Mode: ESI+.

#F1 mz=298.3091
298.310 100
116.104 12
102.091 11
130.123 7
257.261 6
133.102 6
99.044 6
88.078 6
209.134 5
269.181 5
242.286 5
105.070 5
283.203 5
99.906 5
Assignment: Best ion formula, uncertain: C19H40NO+. tR 541 s.

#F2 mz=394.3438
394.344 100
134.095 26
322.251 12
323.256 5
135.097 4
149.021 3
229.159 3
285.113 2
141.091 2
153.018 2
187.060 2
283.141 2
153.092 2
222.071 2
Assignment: [M+H]+ of C28H43N, probably DODPA, CC(C)(C)CC(C)(C)c1ccc(Nc2ccc(C(C)(C)CC(C)(C)C)cc2)cc1. This scan alone may not settle the call. Confidence 0.78. tR 552 s.
Possible structures for C28H43N [M+H]+ (probability): 78% DODPA, CC(C)(C)CC(C)(C)c1ccc(Nc2ccc(C(C)(C)CC(C)(C)C)cc2)cc1 | 22% other
Assigned peaks: 134.095 C9H12N+ | 322.251 C23H32N+ | 394.344 C28H44N+ precursor

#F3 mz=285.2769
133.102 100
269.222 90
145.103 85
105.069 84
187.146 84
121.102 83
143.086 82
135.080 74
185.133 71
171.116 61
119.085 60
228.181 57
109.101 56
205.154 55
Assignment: Best ion formula, uncertain: C18H37O2+. This scan alone may not settle the call. Much of the strong signal is not assigned to this ion. tR 554 s.

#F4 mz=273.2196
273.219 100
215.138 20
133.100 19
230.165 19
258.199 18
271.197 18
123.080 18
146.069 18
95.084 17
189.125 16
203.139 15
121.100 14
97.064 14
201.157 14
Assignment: Best ion formula, uncertain: C19H29O+. This scan alone may not settle the call. tR 559 s.

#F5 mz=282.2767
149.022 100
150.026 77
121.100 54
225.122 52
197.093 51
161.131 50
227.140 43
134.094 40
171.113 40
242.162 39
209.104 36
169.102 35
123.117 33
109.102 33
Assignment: Low-mass fragments fit 109.102 C8H13+. tR 561 s.

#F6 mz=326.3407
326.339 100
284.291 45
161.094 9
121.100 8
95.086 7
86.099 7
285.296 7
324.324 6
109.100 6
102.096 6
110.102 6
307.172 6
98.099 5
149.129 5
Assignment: Best ion formula, uncertain: C21H44NO+. This scan alone may not settle the call. tR 565 s.

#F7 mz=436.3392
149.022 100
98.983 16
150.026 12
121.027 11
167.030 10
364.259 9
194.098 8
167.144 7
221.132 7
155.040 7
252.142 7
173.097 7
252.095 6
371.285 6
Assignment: Best ion formula, uncertain: C26H46NO4+. This scan alone may not settle the call. Confidence 0.85. tR 567 s.
Possible structures for C26H42O4 [M+NH4]+ (probability): 13% Diisononyl phthalate, CC(C)CCCCCCOC(=O)c1ccccc1C(=O)OCCCCCCC(C)C | 5% Octyl decyl phthalate, CCCCCCCCCCOC(=O)c1ccccc1C(=O)OCCCCCCCC | 5% Dinonyl phthalate, CCCCCCCCCOC(=O)c1ccccc1C(=O)OCCCCCCCCC | 77% other
Assigned peaks: 149.022 C8H5O3+ | 167.144 C11H19O+ | 173.097 C12H13O+ | 194.098 C14H12N+ | 221.132 C17H17+

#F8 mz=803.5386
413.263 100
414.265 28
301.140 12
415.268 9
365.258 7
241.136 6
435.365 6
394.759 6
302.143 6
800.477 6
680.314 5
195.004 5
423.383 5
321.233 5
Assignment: Best ion formula, uncertain: C48H76NaO8+. Confidence 0.60. tR 569 s.
Assigned peaks: 301.140 C16H22NaO4+ | 413.263 C24H38NaO4+

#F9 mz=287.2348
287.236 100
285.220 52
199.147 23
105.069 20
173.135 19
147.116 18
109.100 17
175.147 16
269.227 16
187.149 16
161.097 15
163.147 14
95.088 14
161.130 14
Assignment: Best ion formula, uncertain: C20H31O+. Confidence 0.84. tR 570 s.
Assigned peaks: 105.069 C8H9+ | 109.100 C8H13+ | 147.116 C11H15+ | 161.097 C11H13O+ | 163.147 C12H19+ | 175.147 C13H19+ | 187.149 C14H19+ | 199.147 C15H19+ | 269.227 C20H29+ | 287.236 C20H31O+ precursor

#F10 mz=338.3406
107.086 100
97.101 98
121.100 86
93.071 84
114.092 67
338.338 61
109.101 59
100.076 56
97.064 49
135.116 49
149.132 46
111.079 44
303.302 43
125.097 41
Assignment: Likely formula C22H43NO ([M+H]+, ion C22H44NO+). Confidence 0.95. tR 573 s.
Assigned peaks: 93.071 C7H9+ | 97.064 C6H9O+ | 97.101 C7H13+ | 100.076 C5H10NO+ | 107.086 C8H11+ | 109.101 C8H13+ | 111.079 C7H11O+ | 114.092 C6H12NO+ | 121.100 C9H13+ | 125.097 C8H13O+ | 135.116 C10H15+ | 149.132 C11H17+ | 303.302 C22H39+

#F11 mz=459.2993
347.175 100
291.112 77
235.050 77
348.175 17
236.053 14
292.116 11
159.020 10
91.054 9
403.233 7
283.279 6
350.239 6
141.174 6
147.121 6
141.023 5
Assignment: Likely formula C28H43O3P ([M+H]+, ion C28H44O3P+). Confidence 0.88. tR 573 s.
Possible structures for C28H43O3P [M+H]+ (probability): 49% bis(2,4-ditert-butylphenyl) hydrogen phosphite, CC(C)(C)c1ccc(OP(O)Oc2ccc(C(C)(C)C)cc2C(C)(C)C)c(C(C)(C)C)c1 | 3% bis(3,5-ditert-butylphenyl) hydrogen phosphite, CC(C)(C)c1cc(OP(O)Oc2cc(C(C)(C)C)cc(C(C)(C)C)c2)cc(C(C)(C)C)c1 | 3% bis(3,4-ditert-butylphenyl) hydrogen phosphite, CC(C)(C)c1ccc(OP(O)Oc2ccc(C(C)(C)C)c(C(C)(C)C)c2)cc1C(C)(C)C | 45% other
Assigned peaks: 91.054 C7H7+ | 159.020 C6H8O3P+ | 235.050 C12H12O3P+ | 291.112 C16H20O3P+ | 347.175 C20H28O3P+

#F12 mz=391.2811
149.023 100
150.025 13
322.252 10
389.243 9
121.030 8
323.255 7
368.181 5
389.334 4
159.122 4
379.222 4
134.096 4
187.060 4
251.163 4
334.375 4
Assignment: Likely formula C24H38O4 ([M+H]+, ion C24H39O4+). Confidence 0.88. tR 575 s.
Possible structures for C24H38O4 [M+H]+ (probability): 8% 2-O-octan-3-yl 1-O-octyl benzene-1,2-dicarboxylate, CCCCCCCCOC(=O)c1ccccc1C(=O)OC(CC)CCCCC | 4% 2-hexadecoxycarbonylbenzoic acid, CCCCCCCCCCCCCCCCOC(=O)c1ccccc1C(=O)O | 4% Dioctyl Phthalate, CCCCCCCCOC(=O)c1ccccc1C(=O)OCCCCCCCC | 84% other
Assigned peaks: 121.030 C7H5O2+ | 149.023 C8H5O3+ | 323.255 C20H35O3+

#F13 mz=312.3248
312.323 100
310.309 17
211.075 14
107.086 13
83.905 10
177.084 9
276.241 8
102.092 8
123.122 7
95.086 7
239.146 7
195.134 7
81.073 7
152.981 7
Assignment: Best ion formula, uncertain: C20H42NO+. This scan alone may not settle the call. tR 579 s.

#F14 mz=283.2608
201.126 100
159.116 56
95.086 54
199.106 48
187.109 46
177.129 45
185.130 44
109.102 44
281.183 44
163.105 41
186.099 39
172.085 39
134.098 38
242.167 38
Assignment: Best ion formula, uncertain: C18H35O2+. This scan alone may not settle the call. Much of the strong signal is not assigned to this ion. tR 587 s.

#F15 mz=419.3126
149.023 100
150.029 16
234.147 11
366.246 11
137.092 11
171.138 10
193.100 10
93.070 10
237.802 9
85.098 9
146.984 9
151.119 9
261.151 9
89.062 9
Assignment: Best ion formula, uncertain: C26H43O4+. This scan alone may not settle the call. Confidence 0.79. tR 589 s.
Assigned peaks: 93.070 C7H9+ | 149.023 C8H5O3+ | 171.138 C10H19O2+ | 193.100 C15H13+ | 261.151 C16H21O3+

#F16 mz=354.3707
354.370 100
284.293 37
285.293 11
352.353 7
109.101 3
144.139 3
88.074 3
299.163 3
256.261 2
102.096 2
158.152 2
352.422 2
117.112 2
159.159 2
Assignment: Likely formula C23H47NO ([M+H]+, ion C23H48NO+). Confidence 0.80. tR 589 s.
Possible structures for C23H47NO [M+H]+ (probability): 7% amylamine-C18:0, CCCCCCCCCCCCCCCCCC(=O)NCCCCC | 5% N-(3-methylbutyl)octadecanamide, CCCCCCCCCCCCCCCCCC(=O)NCCC(C)C | 88% other
Assigned peaks: 109.101 C8H13+ | 144.139 C8H18NO+ | 256.261 C16H34NO+ | 284.293 C18H38NO+ | 354.370 C23H48NO+ precursor

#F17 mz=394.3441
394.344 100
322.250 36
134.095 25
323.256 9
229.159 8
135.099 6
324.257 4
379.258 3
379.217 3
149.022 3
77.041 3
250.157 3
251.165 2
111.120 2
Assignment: Likely formula C28H43N ([M+H]+, ion C28H44N+). Confidence 0.82. tR 596 s.
Possible structures for C28H43N [M+H]+ (probability): 23% DODPA, CC(C)(C)CC(C)(C)c1ccc(Nc2ccc(C(C)(C)CC(C)(C)C)cc2)cc1 | 77% other
Assigned peaks: 134.095 C9H12N+ | 322.250 C23H32N+ | 394.344 C28H44N+ precursor

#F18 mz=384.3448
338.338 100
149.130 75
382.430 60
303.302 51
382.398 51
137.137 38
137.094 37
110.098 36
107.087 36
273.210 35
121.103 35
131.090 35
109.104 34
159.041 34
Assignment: Losses from the precursor: CH2O2 to 338.338. Low-mass fragments fit 121.103 C9H13+, 110.098 C7H12N+, 107.087 C8H11+. tR 598 s.

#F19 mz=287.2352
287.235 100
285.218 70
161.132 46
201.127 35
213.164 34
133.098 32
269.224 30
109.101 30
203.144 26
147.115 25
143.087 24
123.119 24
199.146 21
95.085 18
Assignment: Ion formula C20H31O+; adduct and structure open. Confidence 1.00. tR 602 s.
Assigned peaks: 95.085 C7H11+ | 109.101 C8H13+ | 143.087 C11H11+ | 147.115 C11H15+ | 161.132 C12H17+ | 201.127 C14H17O+ | 203.144 C14H19O+ | 213.164 C16H21+ | 269.224 C20H29+ | 287.235 C20H31O+ precursor

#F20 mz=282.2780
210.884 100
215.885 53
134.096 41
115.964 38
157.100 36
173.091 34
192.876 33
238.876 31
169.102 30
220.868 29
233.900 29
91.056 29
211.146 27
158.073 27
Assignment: No annotation. tR 625 s.

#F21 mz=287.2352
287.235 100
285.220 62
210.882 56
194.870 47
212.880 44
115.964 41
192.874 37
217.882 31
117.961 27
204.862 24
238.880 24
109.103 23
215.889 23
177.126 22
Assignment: Best ion formula, uncertain: C20H31O+. This scan alone may not settle the call. Much of the strong signal is not assigned to this ion. tR 634 s.

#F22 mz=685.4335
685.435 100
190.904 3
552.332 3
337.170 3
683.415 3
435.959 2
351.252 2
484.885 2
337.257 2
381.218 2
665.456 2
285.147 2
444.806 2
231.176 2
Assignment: Best ion formula, uncertain: C42H63NaO4P+. Another ion of the same compound would help confirm this. tR 647 s.

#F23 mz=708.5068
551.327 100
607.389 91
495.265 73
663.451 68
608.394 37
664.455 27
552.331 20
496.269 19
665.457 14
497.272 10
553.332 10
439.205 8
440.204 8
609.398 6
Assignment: Formula candidates: C40H70NO9+ 0.13. Losses from the precursor: C2H7N to 663.451. tR 648 s.

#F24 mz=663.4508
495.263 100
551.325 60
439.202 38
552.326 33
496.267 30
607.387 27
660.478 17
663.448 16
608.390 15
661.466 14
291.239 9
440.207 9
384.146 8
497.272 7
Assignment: [M+H]+ of C42H63O4P, probably Tris(2,4-di-tert-butylphenyl)phosphate, CC(C)(C)c1ccc(OP(=O)(Oc2ccc(C(C)(C)C)cc2C(C)(C)C)Oc2ccc(C(C)(C)C)cc2C(C)(C)C)c(C(C)(C)C)c1. Confidence 0.80. tR 649 s.
Possible structures for C42H63O4P [M+H]+ (probability): 80% Tris(2,4-di-tert-butylphenyl)phosphate, CC(C)(C)c1ccc(OP(=O)(Oc2ccc(C(C)(C)C)cc2C(C)(C)C)Oc2ccc(C(C)(C)C)cc2C(C)(C)C)c(C(C)(C)C)c1 | 20% other
Assigned peaks: 439.202 C26H32O4P+ | 495.263 C30H40O4P+ | 551.325 C34H48O4P+ | 607.387 C38H56O4P+ | 663.448 C42H64O4P+ precursor

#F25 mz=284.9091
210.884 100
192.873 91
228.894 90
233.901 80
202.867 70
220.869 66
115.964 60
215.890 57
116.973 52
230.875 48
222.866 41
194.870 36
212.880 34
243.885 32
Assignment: Likely inorganic or metal-containing ion. Confidence 0.80. tR 650 s.

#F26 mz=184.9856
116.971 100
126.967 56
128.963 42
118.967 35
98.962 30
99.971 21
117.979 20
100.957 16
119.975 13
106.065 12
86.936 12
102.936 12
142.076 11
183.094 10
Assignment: Likely inorganic or metal-containing ion. Confidence 0.80. tR 661 s.

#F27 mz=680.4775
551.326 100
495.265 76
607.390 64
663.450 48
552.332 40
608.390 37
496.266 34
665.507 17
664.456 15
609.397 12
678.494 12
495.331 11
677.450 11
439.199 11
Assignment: Best ion formula, uncertain: C42H67NO4P+. Confidence 0.57. tR 664 s.
Assigned peaks: 439.199 C26H32O4P+ | 495.265 C30H40O4P+ | 551.326 C34H48O4P+ | 607.390 C38H56O4P+ | 608.390 C37H55NO4P+ | 663.450 C42H64O4P+

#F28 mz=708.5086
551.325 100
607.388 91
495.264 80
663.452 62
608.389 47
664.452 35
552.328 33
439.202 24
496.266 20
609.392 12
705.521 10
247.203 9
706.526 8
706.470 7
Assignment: Formula candidates: C40H70NO9+ 0.09. Losses from the precursor: C2H7N to 663.452. tR 679 s.

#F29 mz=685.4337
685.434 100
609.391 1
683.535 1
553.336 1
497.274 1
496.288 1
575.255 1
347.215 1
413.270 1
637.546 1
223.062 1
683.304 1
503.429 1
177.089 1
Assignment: Ion formula C42H63NaO4P+; adduct and structure open. Another ion of the same compound would help confirm this. tR 681 s.

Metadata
MS platform: maXis
This injection: run type: blank
Data set: Cave Bacteria Metabolic Profiling
Tags: Cave Bacteria
